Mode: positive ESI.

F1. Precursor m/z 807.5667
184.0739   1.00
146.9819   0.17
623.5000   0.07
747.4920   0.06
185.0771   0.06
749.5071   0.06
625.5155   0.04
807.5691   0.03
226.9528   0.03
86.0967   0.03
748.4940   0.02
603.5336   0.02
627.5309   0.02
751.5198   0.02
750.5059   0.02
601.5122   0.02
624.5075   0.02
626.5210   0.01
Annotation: A weak lead: PC 38:6, C46H80NO8P, [M+H]+. The selected precursor is its M+1 isotope peak. Confidence 0.59. Retention 11.7 min.

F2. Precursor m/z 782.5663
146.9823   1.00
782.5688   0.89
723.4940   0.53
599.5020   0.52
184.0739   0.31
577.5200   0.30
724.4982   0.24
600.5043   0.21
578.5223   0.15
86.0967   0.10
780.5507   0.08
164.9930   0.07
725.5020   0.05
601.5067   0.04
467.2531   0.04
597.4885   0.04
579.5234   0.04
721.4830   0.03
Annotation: Probably PC 34:1, C42H82NO8P, as [M+Na]+. Confidence 0.85. Retention 12.0 min.
Peaks: m/z 86.0967 C5H12N+; m/z 146.9823 C2H5NaO4P+; m/z 164.9930 C2H7NaO5P+; m/z 467.2531 C23H41NaO6P+; m/z 723.4940 C39H73NaO8P+ loss of C3H9N; m/z 782.5688 C42H82NNaO8P+ (precursor)

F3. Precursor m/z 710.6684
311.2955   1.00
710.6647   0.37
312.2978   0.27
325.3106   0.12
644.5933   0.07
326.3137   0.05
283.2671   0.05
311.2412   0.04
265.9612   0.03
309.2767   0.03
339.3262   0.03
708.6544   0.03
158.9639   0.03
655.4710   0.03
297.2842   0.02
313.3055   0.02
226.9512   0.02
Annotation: Formula candidates: C44H88NO5+, score 0.38. Retention 11.9 min.

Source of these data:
Organism or sample type: Mus musculus
MS platform: impact
Preparation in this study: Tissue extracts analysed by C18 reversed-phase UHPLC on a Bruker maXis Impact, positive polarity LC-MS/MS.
Run details: material: vagina; treatment: GBS colonization; method: C18 RP-UHPLC positive maXis Impact
Repository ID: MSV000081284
